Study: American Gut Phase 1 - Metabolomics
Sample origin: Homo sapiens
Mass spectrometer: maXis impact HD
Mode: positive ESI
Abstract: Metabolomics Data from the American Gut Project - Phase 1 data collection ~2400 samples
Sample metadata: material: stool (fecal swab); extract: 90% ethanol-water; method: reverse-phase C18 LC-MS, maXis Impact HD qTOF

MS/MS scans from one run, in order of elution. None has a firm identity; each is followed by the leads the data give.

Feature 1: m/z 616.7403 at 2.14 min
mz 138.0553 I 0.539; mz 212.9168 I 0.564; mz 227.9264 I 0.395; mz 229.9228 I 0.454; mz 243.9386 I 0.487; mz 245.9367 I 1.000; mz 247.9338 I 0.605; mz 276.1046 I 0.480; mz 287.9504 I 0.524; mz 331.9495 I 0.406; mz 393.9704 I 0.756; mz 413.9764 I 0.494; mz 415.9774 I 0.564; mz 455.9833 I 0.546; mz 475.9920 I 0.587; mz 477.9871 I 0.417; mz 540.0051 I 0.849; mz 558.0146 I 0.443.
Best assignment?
Reads as inorganic or metal-containing ion. (p = 0.80)

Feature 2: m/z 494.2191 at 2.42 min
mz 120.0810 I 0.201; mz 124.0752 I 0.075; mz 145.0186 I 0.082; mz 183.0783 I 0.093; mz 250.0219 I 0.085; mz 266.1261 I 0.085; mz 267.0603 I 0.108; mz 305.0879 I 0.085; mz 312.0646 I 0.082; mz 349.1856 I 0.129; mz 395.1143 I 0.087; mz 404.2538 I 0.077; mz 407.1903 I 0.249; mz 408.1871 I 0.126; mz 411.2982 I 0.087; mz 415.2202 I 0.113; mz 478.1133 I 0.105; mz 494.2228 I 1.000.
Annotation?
Fragments with one fitting formula: 120.0810 C8H10N+.

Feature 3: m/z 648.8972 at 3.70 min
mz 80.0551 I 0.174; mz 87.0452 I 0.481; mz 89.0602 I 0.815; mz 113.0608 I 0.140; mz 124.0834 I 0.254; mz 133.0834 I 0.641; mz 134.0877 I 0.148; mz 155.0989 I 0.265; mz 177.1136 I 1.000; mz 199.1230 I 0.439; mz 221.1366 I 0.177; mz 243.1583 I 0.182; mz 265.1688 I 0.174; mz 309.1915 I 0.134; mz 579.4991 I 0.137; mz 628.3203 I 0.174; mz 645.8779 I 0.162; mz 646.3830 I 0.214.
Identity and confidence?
Fragments with one fitting formula: 89.0602 C4H9O2+.

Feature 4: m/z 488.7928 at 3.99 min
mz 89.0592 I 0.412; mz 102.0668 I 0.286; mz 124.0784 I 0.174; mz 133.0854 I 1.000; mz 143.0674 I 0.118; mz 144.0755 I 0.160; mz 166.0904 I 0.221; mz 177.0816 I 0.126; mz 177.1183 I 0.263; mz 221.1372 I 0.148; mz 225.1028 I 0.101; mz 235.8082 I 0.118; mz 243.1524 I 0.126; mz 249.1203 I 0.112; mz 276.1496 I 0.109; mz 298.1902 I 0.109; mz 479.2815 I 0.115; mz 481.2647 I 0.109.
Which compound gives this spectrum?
Fragments with one fitting formula: 144.0755 C5H10N3O2+, 89.0592 C4H9O2+.

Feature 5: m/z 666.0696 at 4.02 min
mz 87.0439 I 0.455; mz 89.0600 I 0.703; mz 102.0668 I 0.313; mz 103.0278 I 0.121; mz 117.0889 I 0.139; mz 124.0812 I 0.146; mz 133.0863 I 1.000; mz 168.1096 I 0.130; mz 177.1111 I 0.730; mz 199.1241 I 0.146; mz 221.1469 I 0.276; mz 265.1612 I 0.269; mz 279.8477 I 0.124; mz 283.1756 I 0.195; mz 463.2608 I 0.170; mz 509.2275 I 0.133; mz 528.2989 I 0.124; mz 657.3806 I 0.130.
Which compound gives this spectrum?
Fragments with one fitting formula: 133.0863 C6H13O3+, 89.0600 C4H9O2+, 87.0439 C4H7O2+.

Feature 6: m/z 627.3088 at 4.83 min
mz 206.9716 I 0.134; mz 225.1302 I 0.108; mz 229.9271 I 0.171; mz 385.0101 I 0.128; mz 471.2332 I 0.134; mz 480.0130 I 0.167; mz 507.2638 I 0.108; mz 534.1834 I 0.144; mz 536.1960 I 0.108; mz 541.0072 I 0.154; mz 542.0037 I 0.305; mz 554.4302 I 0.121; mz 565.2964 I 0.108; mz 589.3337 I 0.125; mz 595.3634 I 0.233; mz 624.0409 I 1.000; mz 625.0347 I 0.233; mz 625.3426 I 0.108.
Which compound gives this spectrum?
No annotation.

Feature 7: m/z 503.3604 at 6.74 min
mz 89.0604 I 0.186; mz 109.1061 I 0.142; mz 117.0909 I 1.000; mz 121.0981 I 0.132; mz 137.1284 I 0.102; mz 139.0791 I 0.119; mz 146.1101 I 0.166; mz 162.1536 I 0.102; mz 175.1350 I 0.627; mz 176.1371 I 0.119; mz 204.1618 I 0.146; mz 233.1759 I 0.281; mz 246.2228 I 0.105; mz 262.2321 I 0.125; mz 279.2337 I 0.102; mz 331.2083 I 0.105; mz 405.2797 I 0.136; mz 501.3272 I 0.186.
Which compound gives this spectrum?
Fragments with one fitting formula: 89.0604 C4H9O2+.
